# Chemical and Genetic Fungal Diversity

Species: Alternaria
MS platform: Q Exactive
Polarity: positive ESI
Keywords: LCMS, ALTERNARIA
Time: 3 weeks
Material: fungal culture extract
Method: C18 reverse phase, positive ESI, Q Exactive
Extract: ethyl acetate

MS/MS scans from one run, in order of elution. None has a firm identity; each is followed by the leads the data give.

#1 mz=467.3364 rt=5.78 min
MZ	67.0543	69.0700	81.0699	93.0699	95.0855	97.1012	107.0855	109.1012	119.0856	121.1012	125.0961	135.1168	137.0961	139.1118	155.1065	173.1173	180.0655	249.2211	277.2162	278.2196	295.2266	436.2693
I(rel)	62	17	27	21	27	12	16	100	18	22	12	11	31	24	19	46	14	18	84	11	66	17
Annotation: Tentative composition C27H47O6+. Confidence 0.60.
Peak assignments: 67.0543 = C5H7+; 69.0700 = C5H9+; 81.0699 = C6H9+; 93.0699 = C7H9+; 95.0855 = C7H11+; 97.1012 = C7H13+; 107.0855 = C8H11+; 109.1012 = C8H13+; 119.0856 = C9H11+; 125.0961 = C8H13O+; 137.0961 = C9H13O+; 139.1118 = C9H15O+; 155.1065 = C9H15O2+; 173.1173 = C9H17O3+; 249.2211 = C17H29O+; 277.2162 = C18H29O2+; 295.2266 = C18H31O3+

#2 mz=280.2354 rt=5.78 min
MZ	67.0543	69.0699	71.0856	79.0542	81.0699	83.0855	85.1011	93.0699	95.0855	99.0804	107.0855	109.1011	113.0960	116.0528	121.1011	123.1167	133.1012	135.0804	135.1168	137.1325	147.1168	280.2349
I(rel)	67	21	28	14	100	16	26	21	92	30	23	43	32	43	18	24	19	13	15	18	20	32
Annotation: Composition C18H31O2+; not identified further. Likely class: Fatty Acyls. What was isolated is the M+1 isotope of that ion. Confidence 0.95.

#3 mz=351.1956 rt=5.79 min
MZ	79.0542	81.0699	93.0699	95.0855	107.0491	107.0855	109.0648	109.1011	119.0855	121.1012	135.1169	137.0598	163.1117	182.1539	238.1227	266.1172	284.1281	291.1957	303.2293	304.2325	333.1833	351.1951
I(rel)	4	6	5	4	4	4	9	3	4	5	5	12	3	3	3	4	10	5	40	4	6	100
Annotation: Tentative composition C23H27O3+. A better scan would help confirm this.

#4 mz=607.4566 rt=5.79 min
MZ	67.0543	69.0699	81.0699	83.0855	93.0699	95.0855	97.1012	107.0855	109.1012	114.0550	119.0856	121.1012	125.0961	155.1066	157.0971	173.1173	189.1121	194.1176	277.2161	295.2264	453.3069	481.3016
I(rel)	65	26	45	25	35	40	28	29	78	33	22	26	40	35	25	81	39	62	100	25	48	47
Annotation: Tentative composition C36H63O7+. Another ion of the same compound would help confirm this. Confidence 0.72.
Peak assignments: 67.0543 = C5H7+; 69.0699 = C5H9+; 81.0699 = C6H9+; 83.0855 = C6H11+; 93.0699 = C7H9+; 95.0855 = C7H11+; 97.1012 = C7H13+; 107.0855 = C8H11+; 109.1012 = C8H13+; 119.0856 = C9H11+; 125.0961 = C8H13O+; 155.1066 = C9H15O2+; 173.1173 = C9H17O3+; 189.1121 = C9H17O4+; 277.2161 = C18H29O2+; 295.2264 = C18H31O3+

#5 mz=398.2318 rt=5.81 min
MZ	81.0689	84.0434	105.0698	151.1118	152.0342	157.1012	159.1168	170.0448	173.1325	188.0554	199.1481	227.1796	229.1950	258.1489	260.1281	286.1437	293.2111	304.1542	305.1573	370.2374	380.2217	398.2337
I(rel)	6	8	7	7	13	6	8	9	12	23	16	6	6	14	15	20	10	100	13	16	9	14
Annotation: Tentative composition C24H32NO4+. Confidence 0.67.
Structure candidates for C24H31NO4 [M+H]+, most likely first: Altercrasin E, CC=CC1C=C2C=CC3CC(C)CCC3C2(C)C(=O)C12C(=O)NC(C(C)O)C2=O: 0.14; CC=CC=CC1C=CC2CC(C)C=CC2C1(C)C(O)=C1C(=O)NC(C(C)O)C1=O (in silico): 0.07; other: 0.79
Peak assignments: 81.0689 = C6H9+; 105.0698 = C8H9+; 151.1118 = C10H15O+; 152.0342 = C7H6NO3+; 157.1012 = C12H13+; 159.1168 = C12H15+; 170.0448 = C7H8NO4+; 173.1325 = C13H17+; 199.1481 = C15H19+; 227.1796 = C17H23+; 229.1950 = C17H25+; 258.1489 = C16H20NO2+; 260.1281 = C15H18NO3+; 286.1437 = C17H20NO3+; 293.2111 = C18H29O3+; 304.1542 = C17H22NO4+ loss of C7H10; 370.2374 = C23H32NO3+ loss of CO; 380.2217 = C24H30NO3+ loss of H2O; 398.2337 = C24H32NO4+ precursor

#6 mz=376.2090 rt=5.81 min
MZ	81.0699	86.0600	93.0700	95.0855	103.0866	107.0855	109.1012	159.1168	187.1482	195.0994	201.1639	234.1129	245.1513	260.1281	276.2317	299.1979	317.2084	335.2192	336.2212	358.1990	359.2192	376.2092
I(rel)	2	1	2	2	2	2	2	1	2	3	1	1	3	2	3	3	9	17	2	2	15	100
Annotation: Tentative composition C19H31NNaO5+. Another ion of the same compound would help confirm this.

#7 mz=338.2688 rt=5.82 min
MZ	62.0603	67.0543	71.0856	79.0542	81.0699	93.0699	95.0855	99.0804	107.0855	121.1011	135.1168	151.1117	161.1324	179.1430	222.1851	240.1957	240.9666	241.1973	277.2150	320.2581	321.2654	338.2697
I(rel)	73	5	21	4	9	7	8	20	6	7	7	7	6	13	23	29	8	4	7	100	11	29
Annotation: Likely the lipid NAE 18:3;O (C20H35NO3, [M+H]+). Confidence 0.82.
Peak assignments: 62.0603 = C2H8NO+; 67.0543 = C5H7+; 71.0856 = C5H11+; 81.0699 = C6H9+; 93.0699 = C7H9+; 95.0855 = C7H11+; 99.0804 = C6H11O+; 107.0855 = C8H11+; 151.1117 = C10H15O+; 161.1324 = C12H17+; 179.1430 = C12H19O+; 222.1851 = C14H24NO+; 240.1957 = C14H26NO2+ loss of C6H10O; 320.2581 = C20H34NO2+ loss of H2O; 321.2654 = C20H35NO2+•; 338.2697 = C20H36NO3+ precursor

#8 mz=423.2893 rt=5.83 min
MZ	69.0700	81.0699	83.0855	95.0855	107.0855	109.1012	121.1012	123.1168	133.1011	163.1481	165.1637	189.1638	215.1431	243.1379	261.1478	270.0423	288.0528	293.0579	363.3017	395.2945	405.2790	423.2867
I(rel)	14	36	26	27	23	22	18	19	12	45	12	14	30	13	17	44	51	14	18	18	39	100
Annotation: Mass differences fit H2O to 405.2790, CO to 395.2945. Low-mass fragments fit 165.1637 C12H21+, 163.1481 C12H19+, 123.1168 C9H15+, 109.1012 C8H13+, 107.0855 C8H11+, 95.0855 C7H11+, 83.0855 C6H11+, 81.0699 C6H9+, 69.0700 C5H9+. Formula: undetermined. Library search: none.

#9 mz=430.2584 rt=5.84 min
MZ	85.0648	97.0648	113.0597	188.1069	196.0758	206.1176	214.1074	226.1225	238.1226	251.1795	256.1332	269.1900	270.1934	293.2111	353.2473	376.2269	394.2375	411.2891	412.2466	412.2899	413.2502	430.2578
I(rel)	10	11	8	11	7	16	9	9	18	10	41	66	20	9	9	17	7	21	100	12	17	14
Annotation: Tentative composition C25H36NO5+. Confidence 0.67.
Structure candidates for C25H35NO5 [M+H]+, most likely first: Pyrenosetin F, CC1=CC2CC(C)CCC2C2(C)C(=O)C3(C(=O)C(CO)N(C)C3=O)C(C=CC(C)O)C12: 0.05; Cytochalasin Z12, CC1=C(C)C2C(Cc3ccccc3)NC(=O)C2(O)C(C=CCC(C)C(O)C(C)O)C1O: 0.04; Phomacin E, CC1=CC2C=C(C)C(C)C3C(CC(C)C)NC(=O)C23C(=O)CC(=O)C(=O)CC(CO)C1: 0.04; other: 0.87
Peak assignments: 85.0648 = C5H9O+; 97.0648 = C6H9O+; 113.0597 = C6H9O2+; 188.1069 = C12H14NO+; 196.0758 = C13H10NO+; 206.1176 = C12H16NO2+; 214.1074 = C10H16NO4+; 226.1225 = C15H16NO+; 238.1226 = C16H16NO+; 251.1795 = C19H23+; 256.1332 = C16H18NO2+; 269.1900 = C19H25O+; 293.2111 = C18H29O3+; 353.2473 = C24H33O2+ loss of CH3NO3; 376.2269 = C25H30NO2+ loss of 3 H2O; 394.2375 = C25H32NO3+ loss of 2 H2O; 430.2578 = C25H36NO5+ precursor

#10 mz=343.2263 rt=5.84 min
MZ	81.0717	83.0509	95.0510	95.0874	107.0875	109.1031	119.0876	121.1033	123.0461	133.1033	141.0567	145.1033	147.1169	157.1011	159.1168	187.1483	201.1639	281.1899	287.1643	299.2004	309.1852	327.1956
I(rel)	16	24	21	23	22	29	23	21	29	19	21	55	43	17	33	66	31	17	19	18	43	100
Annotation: Composition C22H31O3+; not identified further. A better scan would help confirm this. Confidence 0.92.
Peak assignments: 157.1011 = C12H13+; 159.1168 = C12H15+; 187.1483 = C14H19+; 201.1639 = C15H21+; 281.1899 = C20H25O+ loss of C2H6O2; 287.1643 = C18H23O3+ loss of C4H8; 299.2004 = C20H27O2+ loss of C2H4O; 309.1852 = C21H25O2+ loss of CH6O; 327.1956 = C21H27O3+ loss of CH4

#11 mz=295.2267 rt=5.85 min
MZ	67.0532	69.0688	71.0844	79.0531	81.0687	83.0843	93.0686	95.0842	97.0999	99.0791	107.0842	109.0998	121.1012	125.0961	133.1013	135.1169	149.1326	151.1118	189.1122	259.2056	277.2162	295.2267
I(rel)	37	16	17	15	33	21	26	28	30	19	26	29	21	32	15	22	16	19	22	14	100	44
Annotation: Composition C18H31O3+; not identified further. A better scan would help confirm this.

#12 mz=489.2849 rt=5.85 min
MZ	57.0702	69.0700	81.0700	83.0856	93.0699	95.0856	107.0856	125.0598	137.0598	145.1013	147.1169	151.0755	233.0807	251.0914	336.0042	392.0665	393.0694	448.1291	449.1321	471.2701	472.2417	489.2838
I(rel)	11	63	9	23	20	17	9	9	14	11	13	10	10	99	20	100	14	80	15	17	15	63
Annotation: Tentative composition C28H41O7+. Confidence 0.56.
Peak assignments: 57.0702 = C4H9+; 69.0700 = C5H9+; 81.0700 = C6H9+; 83.0856 = C6H11+; 93.0699 = C7H9+; 95.0856 = C7H11+; 107.0856 = C8H11+; 125.0598 = C7H9O2+; 137.0598 = C8H9O2+; 145.1013 = C11H13+; 151.0755 = C9H11O2+; 233.0807 = C13H13O4+; 251.0914 = C13H15O5+; 489.2838 = C28H41O7+ precursor

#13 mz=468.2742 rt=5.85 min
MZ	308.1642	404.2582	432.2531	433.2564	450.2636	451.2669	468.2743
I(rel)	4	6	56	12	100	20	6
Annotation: Tentative composition C26H39NNaO5+.

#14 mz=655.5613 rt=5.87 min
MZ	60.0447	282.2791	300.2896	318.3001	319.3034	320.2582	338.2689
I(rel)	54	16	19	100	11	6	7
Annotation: Tentative composition C38H75N2O6+. Confidence 0.73.
Peak assignments: 60.0447 = C2H6NO+; 282.2791 = C18H36NO+; 300.2896 = C18H38NO2+; 318.3001 = C18H40NO3+; 320.2582 = C20H34NO2+; 338.2689 = C20H36NO3+

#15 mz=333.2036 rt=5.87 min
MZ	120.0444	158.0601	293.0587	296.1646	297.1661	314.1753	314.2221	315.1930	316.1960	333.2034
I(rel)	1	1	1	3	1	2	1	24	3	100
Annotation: Likely formula C18H30O4 ([M+Na]+, ion C18H30NaO4+). A better scan would help confirm this. Confidence 0.79.
Peak assignments: 315.1930 = C18H28NaO3+ loss of H2O; 333.2034 = C18H30NaO4+ precursor
